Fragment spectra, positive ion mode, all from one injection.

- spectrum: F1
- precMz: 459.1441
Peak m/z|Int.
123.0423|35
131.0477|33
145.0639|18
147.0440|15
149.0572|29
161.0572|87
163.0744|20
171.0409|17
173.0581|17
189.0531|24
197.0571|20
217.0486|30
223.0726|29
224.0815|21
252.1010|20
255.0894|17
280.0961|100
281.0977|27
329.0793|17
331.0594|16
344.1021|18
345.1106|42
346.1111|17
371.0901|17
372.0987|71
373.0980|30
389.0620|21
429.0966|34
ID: No formula scored well. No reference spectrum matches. RT 326 s.

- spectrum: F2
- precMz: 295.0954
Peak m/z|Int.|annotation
105.0315|3|
123.0424|100|
124.0457|6|
147.0427|3|
161.0588|5|C10H9O2+
182.0728|4|
190.0762|6|
203.0838|7|C16H11+ (C2H4O4 lost)
205.0980|5|C16H13+ (C2H2O4 lost)
210.0666|16|
218.0705|6|
221.0592|3|
228.0757|5|
231.0803|4|
233.0957|12|C17H13O+ (CH2O3 lost)
236.0833|3|
237.0501|3|
238.0611|17|
239.0692|5|C15H11O3+ (C3H4O lost)
249.0883|3|
251.0699|3|
251.1030|4|
255.0640|3|
256.0703|19|
261.0904|10|
264.0768|4|
269.0793|4|
279.1029|4|
ID: Composition C18H15O4+; not identified further. This scan alone may not settle the call. Estimated probability 0.95. RT 315 s.

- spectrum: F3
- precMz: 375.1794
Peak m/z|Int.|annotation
103.0523|24|C8H7+
104.0562|2|
123.0433|3|
131.0476|100|
132.0511|11|
149.0580|93|C9H9O2+
150.0612|8|
ID: Ion formula probably C21H27O6+. Estimated probability 0.68. RT 321 s.
Candidates for C21H26O6 [M+H]+, with the chance of each: O=C(C=Cc1ccccc1)OCCCCOC(=O)C1(C(=O)O)CCCCC1: 12%; other: 88%

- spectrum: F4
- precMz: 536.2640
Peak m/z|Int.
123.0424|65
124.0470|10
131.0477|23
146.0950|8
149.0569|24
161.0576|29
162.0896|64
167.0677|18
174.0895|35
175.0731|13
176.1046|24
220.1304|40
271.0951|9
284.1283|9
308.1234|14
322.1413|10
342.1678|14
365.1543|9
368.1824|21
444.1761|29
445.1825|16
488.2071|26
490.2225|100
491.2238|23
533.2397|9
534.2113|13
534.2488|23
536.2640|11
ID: Neutral losses: C2H6O to 490.2225. Ranked ion formulas (unconfirmed): C31H38NO7+ 0.23. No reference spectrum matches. RT 318 s.

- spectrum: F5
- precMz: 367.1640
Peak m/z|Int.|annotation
120.0784|5|C8H10N+
123.0447|5|
131.0477|11|
148.0742|10|C9H10NO+
149.0580|14|C9H9O2+
157.0645|5|C11H9O+
160.0739|69|C10H10NO+
161.0591|17|C10H9O2+
162.0912|6|C10H12NO+
173.0581|16|C11H9O2+
188.0701|11|C11H10NO2+
201.0539|18|C12H9O3+
216.0645|10|C12H10NO3+
218.0781|9|C12H12NO3+
266.0795|34|C16H12NO3+
267.0853|23|
268.0903|5|
280.1304|5|C18H18NO2+ (C3H5NO2 lost)
281.1051|7|C20H13N2+ (CH10O4 lost)
285.0717|5|
307.0802|5|
308.1266|100|C19H18NO3+ (C2H5NO lost)
309.1279|16|
320.1272|6|C20H18NO3+ (CH5NO lost)
321.1108|5|C20H17O4+ (CH6N2 lost)
322.1421|8|C20H20NO3+ (CH3NO lost)
323.1472|5|
359.0409|5|
ID: Likely formula C21H22N2O4 ([M+H]+, ion C21H23N2O4+). Estimated probability 0.73. RT 308 s.

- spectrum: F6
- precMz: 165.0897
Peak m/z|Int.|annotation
79.0545|4|C6H7+ (C4H6O2 lost)
81.0324|23|C5H5O+ (C5H8O lost)
91.0531|4|
94.0412|7|
96.0807|5|
103.0525|9|C8H7+ (C2H6O2 lost)
104.0584|4|
105.0419|3|
105.0663|6|
108.0144|3|
109.0270|100|C6H5O2+ (C4H8 lost)
110.0314|6|
114.0387|4|
122.0351|7|
123.0403|2|
124.0051|3|
124.0506|39|
131.0464|6|
132.0542|2|
133.0619|5|C9H9O+ (CH4O lost)
137.0576|15|C8H9O2+ (C2H4 lost)
ID: Composition C10H13O2+; not identified further. Class: Phenols. Estimated probability 1.00. RT 316 s.

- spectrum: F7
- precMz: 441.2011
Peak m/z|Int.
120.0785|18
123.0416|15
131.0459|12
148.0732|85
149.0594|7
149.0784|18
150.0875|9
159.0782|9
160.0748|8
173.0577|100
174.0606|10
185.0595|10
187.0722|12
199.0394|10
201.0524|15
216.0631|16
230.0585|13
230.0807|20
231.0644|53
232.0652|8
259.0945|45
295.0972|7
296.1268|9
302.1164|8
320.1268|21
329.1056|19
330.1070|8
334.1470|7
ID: Ranked ion formulas (unconfirmed): C24H29N2O6+ 0.52; C21H33N2O6S+ 0.13. If right, neutral C24H28N2O6, [M+H]+. Assuming C24H29N2O6+: peaks explained: 320.1268 C20H18NO3+, 296.1268 C18H18NO3+, 259.0945 C15H15O4+, 231.0644 C13H11O4+, 216.0631 C12H10NO3+, 201.0524 C12H9O3+, 187.0722 C12H11O2+, 185.0595 C12H9O2+, 173.0577 C11H9O2+, 160.0748 C10H10NO+, 159.0782 C11H11O+, 149.0594 C9H9O2+, 148.0732 C9H10NO+, 120.0785 C8H10N+. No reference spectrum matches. RT 323 s.

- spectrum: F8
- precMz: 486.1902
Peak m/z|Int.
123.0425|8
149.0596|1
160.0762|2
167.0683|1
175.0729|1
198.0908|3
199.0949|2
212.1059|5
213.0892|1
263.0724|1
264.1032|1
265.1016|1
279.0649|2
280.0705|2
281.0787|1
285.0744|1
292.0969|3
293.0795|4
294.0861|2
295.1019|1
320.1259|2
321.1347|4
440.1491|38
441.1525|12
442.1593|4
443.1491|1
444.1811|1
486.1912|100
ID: Neutral losses: C2H6O to 440.1491. Ranked ion formulas (unconfirmed): C29H28NO6+ 0.21. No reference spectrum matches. RT 304 s.

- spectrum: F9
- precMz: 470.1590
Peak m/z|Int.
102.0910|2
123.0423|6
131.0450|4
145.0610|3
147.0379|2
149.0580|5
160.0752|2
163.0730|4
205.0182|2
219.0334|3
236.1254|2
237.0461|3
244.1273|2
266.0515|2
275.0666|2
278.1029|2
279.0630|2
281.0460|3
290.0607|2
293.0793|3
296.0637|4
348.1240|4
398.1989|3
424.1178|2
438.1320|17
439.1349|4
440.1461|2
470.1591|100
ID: Neutral losses: CH4O to 438.1320. No formula scored well. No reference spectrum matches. RT 313 s.

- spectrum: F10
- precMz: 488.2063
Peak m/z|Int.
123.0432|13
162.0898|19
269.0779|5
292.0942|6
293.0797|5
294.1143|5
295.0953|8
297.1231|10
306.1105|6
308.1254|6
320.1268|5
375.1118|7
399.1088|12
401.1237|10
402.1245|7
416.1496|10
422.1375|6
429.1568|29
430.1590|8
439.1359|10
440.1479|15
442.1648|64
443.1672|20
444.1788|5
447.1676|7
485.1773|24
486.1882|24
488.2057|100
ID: Neutral losses: C2H6O to 442.1648. Ranked ion formulas (unconfirmed): C29H30NO6+ 0.14. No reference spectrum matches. RT 330 s.

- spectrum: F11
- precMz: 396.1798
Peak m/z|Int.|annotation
123.0420|35|
124.0463|4|
131.0473|4|
149.0568|3|
159.0662|12|
160.0718|3|
172.0758|2|
186.0900|2|
188.1057|2|
200.1058|100|C13H14NO+
201.1089|14|
216.1010|8|C13H14NO2+
228.1008|73|C14H14NO2+
229.1039|11|
234.1117|4|C13H16NO3+
259.1197|4|
296.1248|3|
382.1638|14|C22H24NO5+ (CH2 lost)
ID: Ion formula probably C23H26NO5+. Estimated probability 0.59. RT 316 s.

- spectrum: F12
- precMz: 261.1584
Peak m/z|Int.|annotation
131.0695|4|
132.0426|24|C8H6NO+
132.0803|8|C9H10N+
146.0582|6|C9H8NO+
146.0916|5|
147.0546|4|
160.0741|11|C10H10NO+
164.1064|8|C10H14NO+ (C5H7NO lost)
174.0889|9|C11H12NO+ (C4H9NO lost)
187.0636|4|
187.0850|18|C11H11N2O+ (C4H10O lost)
188.0692|45|C11H10NO2+ (C4H11N lost)
189.1016|58|C11H13N2O+ (C4H8O lost)
190.1041|8|
200.0318|5|
201.1010|100|C12H13N2O+ (C3H8O lost)
202.1058|12|
215.1174|12|C13H15N2O+ (C2H6O lost)
216.0651|12|
216.1041|28|
216.1232|51|
217.1304|9|C13H17N2O+ (C2H4O lost)
219.1122|12|C12H15N2O2+ (C3H6 lost)
220.1178|7|
227.1165|4|
244.0948|27|
246.1345|17|
261.1585|65|C15H21N2O2+ (precursor)
ID: Likely formula C15H20N2O2 ([M+H]+, ion C15H21N2O2+). Estimated probability 0.83. RT 318 s.

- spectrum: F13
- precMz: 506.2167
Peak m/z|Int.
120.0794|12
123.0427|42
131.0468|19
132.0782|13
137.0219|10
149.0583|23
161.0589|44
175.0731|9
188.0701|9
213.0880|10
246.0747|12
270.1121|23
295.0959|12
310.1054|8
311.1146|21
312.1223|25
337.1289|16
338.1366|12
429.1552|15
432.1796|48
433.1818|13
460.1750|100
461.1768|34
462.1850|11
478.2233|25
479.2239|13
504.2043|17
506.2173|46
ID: Probably not a sample metabolite as such: calcium adduct ion, CaC17H39N4O9Na+. Estimated probability 0.62. RT 326 s.

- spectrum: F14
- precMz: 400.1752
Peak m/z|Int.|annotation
103.0533|8|C8H7+
123.0424|23|
131.0473|37|
146.0588|12|C9H8NO+
147.0436|6|C9H7O2+
147.0650|7|C6H11O4+
148.0747|12|C9H10NO+
149.0583|28|C9H9O2+
150.0901|5|C9H12NO+
160.0751|10|C10H10NO+
172.0741|11|C11H10NO+
173.0814|11|
174.0893|6|C11H12NO+
175.0974|5|
186.0904|21|C12H12NO+
188.1055|22|C12H14NO+
216.1004|55|C13H14NO2+
217.1035|9|
234.1116|31|C13H16NO3+
235.1148|6|
259.1192|44|
260.1234|12|
294.1120|6|C18H16NO3+
296.1270|18|C18H18NO3+
341.1235|13|
359.1326|5|
382.1639|100|C22H24NO5+ (H2O lost)
383.1667|23|
ID: Ion formula probably C22H26NO6+. Estimated probability 0.70. RT 312 s.

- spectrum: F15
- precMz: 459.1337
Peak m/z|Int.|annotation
92.0486|3|
103.0533|12|C8H7+
108.0426|7|C6H6NO+
123.0425|9|
131.0474|52|
132.0513|7|
149.0578|100|C9H9O2+
150.0616|12|
156.0108|27|C6H6NO2S+
156.0755|70|C6H10N3O2+
157.0085|3|
157.0770|5|
161.0600|4|
162.0885|18|C10H12NO+
176.1053|9|C11H14NO+
180.1125|5|
218.0220|14|
240.0993|4|
245.0997|4|
255.0856|4|
257.0978|3|
304.0608|5|C15H14NO4S+
311.0798|5|
374.1029|3|
400.1164|3|
401.1231|6|C19H21N4O4S+ (C2H2O2 lost)
419.1354|3|
459.1347|28|
ID: Ion formula probably C21H23N4O6S+. Estimated probability 0.51. RT 322 s.

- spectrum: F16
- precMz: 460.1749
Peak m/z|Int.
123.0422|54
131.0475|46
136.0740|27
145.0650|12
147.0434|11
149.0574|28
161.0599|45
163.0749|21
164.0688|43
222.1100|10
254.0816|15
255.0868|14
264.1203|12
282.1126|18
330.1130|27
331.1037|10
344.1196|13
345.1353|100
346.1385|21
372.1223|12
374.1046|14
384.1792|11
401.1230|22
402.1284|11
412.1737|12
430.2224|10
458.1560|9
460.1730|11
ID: Ranked ion formulas (unconfirmed): C24H30NO6S+ 0.08. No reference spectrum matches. RT 311 s.

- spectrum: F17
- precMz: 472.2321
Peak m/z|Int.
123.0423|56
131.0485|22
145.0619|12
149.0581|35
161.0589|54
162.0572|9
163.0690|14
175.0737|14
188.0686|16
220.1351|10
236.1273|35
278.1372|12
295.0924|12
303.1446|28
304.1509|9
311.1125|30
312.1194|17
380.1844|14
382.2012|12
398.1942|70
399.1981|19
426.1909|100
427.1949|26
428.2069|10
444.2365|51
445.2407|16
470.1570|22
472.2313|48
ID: Neutral losses: CO to 444.2365, C2H6O to 426.1909. Ranked ion formulas (unconfirmed): C26H34NO7+ 0.25. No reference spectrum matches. RT 325 s.

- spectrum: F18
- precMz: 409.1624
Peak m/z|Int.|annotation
123.0450|1|
131.0495|1|
133.0627|1|
146.0625|1|
149.0577|1|C9H9O2+
160.0750|2|
161.0594|7|C10H9O2+
184.0456|2|
189.0499|18|C9H10NaO3+
190.0545|1|
192.1010|1|
202.0850|1|
216.0626|1|
279.0880|1|
297.0960|1|
308.1250|1|
318.1103|1|
319.0948|1|
320.1262|2|
336.1205|1|
337.1116|1|
363.1182|2|C20H20NaO5+ (C2H6O lost)
364.1266|15|
365.1324|6|
366.1418|2|
366.1695|2|
392.1485|4|
409.1609|100|C22H26NaO6+ (precursor)
ID: Ion formula probably C22H26NaO6+. Estimated probability 0.53. RT 329 s.

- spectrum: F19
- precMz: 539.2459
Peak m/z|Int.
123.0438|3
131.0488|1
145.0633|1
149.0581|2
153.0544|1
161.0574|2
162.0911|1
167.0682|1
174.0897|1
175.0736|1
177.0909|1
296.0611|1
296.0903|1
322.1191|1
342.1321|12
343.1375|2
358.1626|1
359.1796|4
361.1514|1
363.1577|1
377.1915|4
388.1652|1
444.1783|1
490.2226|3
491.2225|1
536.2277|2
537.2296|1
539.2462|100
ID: Neutral losses: C6H10O5 to 377.1915, C6H12O6 to 359.1796. No formula scored well. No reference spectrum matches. RT 315 s.

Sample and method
Source given for the study: food metagenome
Acquired on: maXis
Method: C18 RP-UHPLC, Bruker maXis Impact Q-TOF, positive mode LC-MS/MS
Extract: ethanol
Material: food and beverage
Study: Global Foodomics dataset 3500
Tags: food
